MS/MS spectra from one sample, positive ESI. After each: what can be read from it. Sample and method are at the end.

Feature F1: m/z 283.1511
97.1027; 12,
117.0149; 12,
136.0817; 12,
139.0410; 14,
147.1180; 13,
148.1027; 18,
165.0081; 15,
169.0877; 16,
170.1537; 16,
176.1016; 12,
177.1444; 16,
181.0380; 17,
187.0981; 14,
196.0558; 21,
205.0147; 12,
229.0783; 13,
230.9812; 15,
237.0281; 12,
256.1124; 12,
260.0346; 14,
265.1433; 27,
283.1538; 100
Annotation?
Tentative composition C15H23O5+. This scan alone may not settle the call. Eluted at 125 s.

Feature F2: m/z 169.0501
93.0331; 23 (C6H5O+ (loss of C2H4O3)),
111.0440; 16 (C6H7O2+ (loss of C2H2O2)),
125.0612; 15 (C7H9O2+ (loss of CO2)),
135.0083; 17,
141.0566; 27 (C7H9O3+ (loss of CO)),
151.0439; 23,
151.0816; 27,
169.0501; 100 (C8H9O4+ (precursor))
Annotation?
C8H9O4+; most likely C8H8O4 as [M+H]+. No structure assigned. Confidence 0.88. Eluted at 127 s.
Possible structures for C8H8O4 [M+H]+ (probability): 3-Methoxysalicylic acid, COc1cccc(C(=O)O)c1O (34%); 3-hydroxy-4-methoxy-6-oxocyclohexa-2,4-diene-1-carbaldehyde, COC1=CC(=O)C(C=O)C=C1O (4%); 7a-hydroxy-4-methyl-1,3-benzodioxol-5-one, CC1=C2OCOC2(O)C=CC1=O (4%); something else (58%)

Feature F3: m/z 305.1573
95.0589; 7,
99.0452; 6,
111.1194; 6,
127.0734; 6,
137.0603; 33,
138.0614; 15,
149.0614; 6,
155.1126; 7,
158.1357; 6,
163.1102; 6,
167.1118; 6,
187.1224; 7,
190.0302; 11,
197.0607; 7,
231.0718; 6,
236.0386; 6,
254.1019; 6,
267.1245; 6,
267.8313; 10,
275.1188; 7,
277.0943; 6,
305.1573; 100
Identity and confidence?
Tentative composition C12H26NaO7+. Another ion of the same compound would help confirm this. Eluted at 128 s.

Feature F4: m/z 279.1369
102.0948; 9,
107.0842; 10 (C8H11+ (loss of C3H12N2O4S)),
116.0142; 10,
121.0363; 12,
130.0479; 19,
131.0507; 10 (C9H7O+ (loss of C2H16N2O3S)),
133.0645; 10 (C9H9O+ (loss of C2H14N2O3S)),
139.0503; 12 (C6H7N2O2+ (loss of C5H16O2S)),
145.0143; 9,
160.0069; 10,
162.0227; 50 (C5H8NO3S+ (loss of C6H15NO)),
175.1303; 10,
219.1068; 9 (C10H19O3S+ (loss of CH4N2O)),
231.1021; 10,
261.1339; 12,
262.0710; 11,
262.1113; 100 (C11H20NO4S+ (loss of NH3)),
263.1110; 10,
264.0706; 10,
264.1070; 11,
272.2164; 11,
279.1358; 44 (C11H23N2O4S+ (precursor))
Identity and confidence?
Tentative composition C11H23N2O4S+. This scan alone may not settle the call. Confidence 0.72. Eluted at 129 s.

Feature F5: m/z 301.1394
84.0452; 9 (C4H6NO+),
85.0647; 18 (C5H9O+),
101.0704; 9 (C4H9N2O+),
111.0756; 8,
113.0742; 10,
122.0420; 10,
127.0776; 9,
129.0653; 59 (C5H9N2O2+ (loss of C8H12O4)),
130.0508; 38 (C5H8NO3+ (loss of C8H13NO3)),
131.0527; 8,
137.0609; 79 (C8H9O2+ (loss of C5H12N2O4)),
137.0864; 11,
147.0765; 100 (C5H11N2O3+ (loss of C8H10O3)),
155.0685; 20 (C8H11O3+ (loss of C5H10N2O3)),
172.0900; 8,
183.1046; 8,
225.0604; 9,
273.1123; 18,
282.1633; 9,
283.1747; 14,
285.1253; 8,
301.1417; 23 (C13H21N2O6+ (precursor))
Annotation?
Tentative composition C13H21N2O6+. Likely class: Carboxylic acids and derivatives. Confidence 0.63. Eluted at 130 s.

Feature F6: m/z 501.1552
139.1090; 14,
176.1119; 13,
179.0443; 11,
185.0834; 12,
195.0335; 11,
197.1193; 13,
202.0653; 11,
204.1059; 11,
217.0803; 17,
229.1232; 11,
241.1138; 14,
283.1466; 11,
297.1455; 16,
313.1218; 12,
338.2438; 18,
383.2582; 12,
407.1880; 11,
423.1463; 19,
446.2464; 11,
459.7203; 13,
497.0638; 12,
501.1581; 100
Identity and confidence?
Ion formula C20H30NaO13+; adduct and structure open. Another ion of the same compound would help confirm this. Eluted at 135 s.

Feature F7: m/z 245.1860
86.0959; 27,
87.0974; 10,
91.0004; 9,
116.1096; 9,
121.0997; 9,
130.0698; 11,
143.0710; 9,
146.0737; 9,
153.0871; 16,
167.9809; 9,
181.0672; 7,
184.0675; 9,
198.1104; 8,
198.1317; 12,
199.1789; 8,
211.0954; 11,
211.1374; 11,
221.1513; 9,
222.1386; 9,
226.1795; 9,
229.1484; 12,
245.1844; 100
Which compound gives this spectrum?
Ion formula C12H25N2O3+; adduct and structure open. This scan alone may not settle the call. Eluted at 135 s.

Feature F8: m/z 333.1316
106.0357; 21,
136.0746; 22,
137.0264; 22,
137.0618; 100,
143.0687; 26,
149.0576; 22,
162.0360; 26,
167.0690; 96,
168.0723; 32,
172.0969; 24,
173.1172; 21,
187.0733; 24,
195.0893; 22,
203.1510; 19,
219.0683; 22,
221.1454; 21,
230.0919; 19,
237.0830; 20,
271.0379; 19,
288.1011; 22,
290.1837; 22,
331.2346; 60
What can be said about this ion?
Tentative composition C18H21O6+. This scan alone may not settle the call. Much of the strong signal is not assigned to this ion. Eluted at 135 s.

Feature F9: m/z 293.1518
97.1020; 15 (C7H13+ (loss of C5H12N2O4S)),
102.0895; 17,
115.0969; 8,
139.0504; 11 (C6H7N2O2+ (loss of C6H18O2S)),
145.0119; 8 (C9H5S+ (loss of C3H20N2O4)),
161.0314; 11,
162.0222; 32 (C5H8NO3S+ (loss of C7H17NO)),
166.1193; 9,
179.0476; 100 (C5H11N2O3S+ (loss of C7H14O)),
180.0499; 21,
193.1443; 9 (C9H21O4+ (loss of C3H4N2S)),
202.1068; 8 (C9H16NO4+ (loss of C3H9NS)),
211.1621; 9,
239.1298; 9 (C10H23O4S+ (loss of C2H2N2)),
240.0885; 9,
245.0916; 10,
262.1325; 9,
268.0759; 10,
273.2031; 9,
277.2038; 8,
287.1624; 11,
293.1495; 54
What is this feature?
Tentative composition C12H25N2O4S+. Confidence 0.69. Eluted at 136 s.
Possible structures for C12H24N2O4S [M+H]+ (probability): S-(1-hydroxy-3-methylhexan-3-yl)-cysteinylglycine, CCCC(C)(CCO)SCC(N)C(=O)NCC(=O)O (44%); something else (56%)

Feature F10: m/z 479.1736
91.0404; 18 (C3H7O3+),
133.0516; 47,
167.0713; 50 (C9H11O3+),
178.0644; 37,
179.0369; 19,
185.0807; 77 (C9H13O4+),
187.0871; 20,
195.0646; 24 (C10H11O4+),
196.0752; 18,
197.0824; 80 (C10H13O4+),
209.0800; 100 (C11H13O4+),
221.0798; 32 (C12H13O4+),
227.0921; 80 (C11H15O5+),
251.0905; 28 (C13H15O5+),
253.1052; 18 (C13H17O5+),
263.0931; 45 (C14H15O5+),
281.1017; 82 (C14H17O6+ (loss of C6H14O7)),
282.1071; 27,
299.1146; 28 (C14H19O7+ (loss of C6H12O6)),
311.1148; 34 (C15H19O7+ (loss of C5H12O6)),
317.1265; 30 (C14H21O8+ (loss of C6H10O5)),
318.1287; 19
Best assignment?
[M+H]+ of C20H30O13; probably Kelampayoside A, COc1cc(OC2OC(COC3OCC(O)(CO)C3O)C(O)C(O)C2O)cc(OC)c1OC or a near isomer. Likely class: Organooxygen compounds. Confidence 0.85. Eluted at 136 s.
Possible structures for C20H30O13 [M+H]+ (probability): Kelampayoside A, COc1cc(OC2OC(COC3OCC(O)(CO)C3O)C(O)C(O)C2O)cc(OC)c1OC (23%); COc1cc(OC2OC(COC3OCC(O)C(O)C3O)C(O)C(O)C2O)cc(OC)c1OC (3%); something else (74%)

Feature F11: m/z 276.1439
79.1100; 5,
84.0451; 13 (C4H6NO+ (loss of C8H16O5)),
102.0578; 7,
110.0326; 7,
111.0799; 26 (C7H11O+ (loss of C5H11NO5)),
112.0556; 7,
129.0635; 8,
130.0512; 31 (C5H8NO3+ (loss of C7H14O3)),
131.0543; 6,
148.0600; 40 (C5H10NO4+ (loss of C7H12O2)),
187.0707; 6,
200.0972; 6,
205.0517; 6,
212.1222; 12,
241.1100; 5 (C12H17O5+ (loss of H2O + NH3)),
243.1177; 9,
257.1161; 6,
257.1544; 11,
258.1327; 100 (C12H20NO5+ (loss of H2O)),
259.1343; 17,
261.1339; 6,
276.1426; 21 (C12H22NO6+ (precursor))
Best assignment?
C12H22NO6+; most likely C12H21NO6 as [M+H]+. No structure assigned. This scan alone may not settle the call. Confidence 0.76. Eluted at 140 s.
Possible structures for C12H21NO6 [M+H]+ (probability): 2-(3-hydroxyheptanoylamino)pentanedioic acid, CCCCC(O)CC(=O)NC(CCC(=O)O)C(=O)O (in silico) (16%); something else (84%)

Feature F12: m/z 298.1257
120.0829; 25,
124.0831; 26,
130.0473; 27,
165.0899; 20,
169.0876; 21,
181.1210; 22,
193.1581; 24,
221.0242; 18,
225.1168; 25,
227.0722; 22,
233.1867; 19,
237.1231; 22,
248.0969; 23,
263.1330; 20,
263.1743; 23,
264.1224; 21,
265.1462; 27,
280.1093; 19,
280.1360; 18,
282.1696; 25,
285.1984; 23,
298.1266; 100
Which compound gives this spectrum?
Ion formula C12H21NNaO6+; adduct and structure open. Another ion of the same compound would help confirm this. Much of the strong signal is not assigned to this ion. Eluted at 140 s.

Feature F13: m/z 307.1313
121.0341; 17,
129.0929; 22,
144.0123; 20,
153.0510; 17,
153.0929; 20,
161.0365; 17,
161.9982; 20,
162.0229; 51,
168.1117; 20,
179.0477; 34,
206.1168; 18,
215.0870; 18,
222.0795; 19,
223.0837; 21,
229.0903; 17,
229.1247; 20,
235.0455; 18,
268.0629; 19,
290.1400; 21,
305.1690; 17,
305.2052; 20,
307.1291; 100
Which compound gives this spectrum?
By mass alone: 129.0929 C7H13O2+. Eluted at 142 s.

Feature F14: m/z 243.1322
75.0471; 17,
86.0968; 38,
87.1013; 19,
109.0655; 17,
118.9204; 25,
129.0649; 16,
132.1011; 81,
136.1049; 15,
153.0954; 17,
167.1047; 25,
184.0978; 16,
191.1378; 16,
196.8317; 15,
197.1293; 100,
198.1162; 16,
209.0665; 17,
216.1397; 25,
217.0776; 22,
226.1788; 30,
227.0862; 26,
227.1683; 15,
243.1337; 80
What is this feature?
Tentative composition C11H19N2O4+. Eluted at 142 s.

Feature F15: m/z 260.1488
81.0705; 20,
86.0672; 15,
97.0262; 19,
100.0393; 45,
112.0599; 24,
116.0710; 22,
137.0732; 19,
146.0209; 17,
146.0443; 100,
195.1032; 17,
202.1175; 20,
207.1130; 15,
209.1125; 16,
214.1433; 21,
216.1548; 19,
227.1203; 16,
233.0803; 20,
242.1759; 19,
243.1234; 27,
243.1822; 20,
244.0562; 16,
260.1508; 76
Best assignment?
Tentative composition C12H22NO5+. Eluted at 142 s.

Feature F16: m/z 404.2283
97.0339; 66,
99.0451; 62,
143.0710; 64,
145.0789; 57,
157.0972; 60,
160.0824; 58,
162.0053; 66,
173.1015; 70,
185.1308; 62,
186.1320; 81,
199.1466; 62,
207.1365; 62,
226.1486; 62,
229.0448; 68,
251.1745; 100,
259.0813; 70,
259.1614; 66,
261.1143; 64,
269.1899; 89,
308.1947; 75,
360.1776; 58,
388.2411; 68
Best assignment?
Tentative composition C19H34NO8+. This scan alone may not settle the call. Eluted at 144 s.

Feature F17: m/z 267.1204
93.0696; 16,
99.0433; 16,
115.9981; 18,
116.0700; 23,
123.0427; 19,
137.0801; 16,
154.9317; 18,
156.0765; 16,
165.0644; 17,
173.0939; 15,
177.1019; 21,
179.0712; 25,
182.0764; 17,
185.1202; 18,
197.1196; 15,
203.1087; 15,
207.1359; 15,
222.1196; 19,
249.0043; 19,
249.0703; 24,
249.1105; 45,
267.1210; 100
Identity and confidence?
Losses from the precursor: H2O to 249.1105. By mass alone: 116.0700 C5H10NO2+. Eluted at 145 s.

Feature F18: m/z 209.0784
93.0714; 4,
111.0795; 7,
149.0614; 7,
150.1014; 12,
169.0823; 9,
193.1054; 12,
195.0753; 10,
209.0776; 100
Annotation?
Tentative composition C9H14NaO4+. This scan alone may not settle the call. Eluted at 147 s.

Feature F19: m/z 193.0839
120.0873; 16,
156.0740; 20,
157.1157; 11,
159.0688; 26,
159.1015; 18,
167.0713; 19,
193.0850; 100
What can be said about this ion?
Tentative composition C9H14NaO3+. This scan alone may not settle the call. Eluted at 149 s.

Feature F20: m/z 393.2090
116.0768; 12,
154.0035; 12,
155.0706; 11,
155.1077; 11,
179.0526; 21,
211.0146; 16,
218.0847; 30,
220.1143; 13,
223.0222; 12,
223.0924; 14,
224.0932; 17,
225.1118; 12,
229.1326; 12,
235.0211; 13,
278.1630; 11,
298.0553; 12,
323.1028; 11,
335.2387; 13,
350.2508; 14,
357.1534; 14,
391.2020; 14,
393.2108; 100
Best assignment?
Tentative composition C16H34NaO9+. Another ion of the same compound would help confirm this. Much of the strong signal is not assigned to this ion. Eluted at 149 s.

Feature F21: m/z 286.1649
114.0908; 21 (C6H12NO+ (loss of C8H12O4)),
130.0497; 6 (C5H8NO3+ (loss of C9H16O2)),
144.0673; 6 (C6H10NO3+ (loss of C8H14O2)),
144.8683; 8,
147.0776; 7,
147.0945; 7,
149.0966; 10 (C10H13O+ (loss of C4H11NO4)),
162.0187; 6,
167.0688; 6 (C9H11O3+ (loss of C5H13NO2)),
172.0607; 100 (C7H10NO4+ (loss of C7H14O)),
173.0647; 6,
195.0979; 7,
199.0594; 6 (C9H11O5+ (loss of C5H13N)),
207.0674; 6,
233.1657; 9,
240.1548; 9,
251.1334; 6,
253.1382; 6,
266.1429; 6,
269.1501; 6,
271.1435; 6,
286.1665; 40 (C14H24NO5+ (precursor))
Best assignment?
C14H24NO5+; most likely C14H23NO5 as [M+H]+. No structure assigned. Likely class: Carboxylic acids and derivatives. This scan alone may not settle the call. Confidence 0.90. Eluted at 151 s.

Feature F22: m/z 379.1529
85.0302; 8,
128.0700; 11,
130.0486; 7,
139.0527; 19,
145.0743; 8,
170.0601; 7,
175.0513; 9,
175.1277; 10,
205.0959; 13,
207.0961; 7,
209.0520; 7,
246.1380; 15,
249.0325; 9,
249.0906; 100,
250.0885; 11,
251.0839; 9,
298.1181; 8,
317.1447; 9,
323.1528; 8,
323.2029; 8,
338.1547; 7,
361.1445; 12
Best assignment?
Ranked ion formulas (unconfirmed): C15H27N2O7S+ (score 0.30, explains 96%). Losses from the precursor: H2O to 361.1445. By mass alone: 85.0302 C4H5O2+. Eluted at 152 s.

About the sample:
Organism or sample type: Homo sapiens
MS platform: maXis
Study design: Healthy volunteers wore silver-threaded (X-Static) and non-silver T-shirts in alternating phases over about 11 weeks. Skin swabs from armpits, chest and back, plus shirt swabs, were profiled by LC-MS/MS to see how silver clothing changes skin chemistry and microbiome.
Material: skin swab, armpit
Method: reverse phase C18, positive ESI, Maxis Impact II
Time: Week 9
Clinical group: healthy
Dataset: Lululemon clothes study
Tags: clothes, beauty
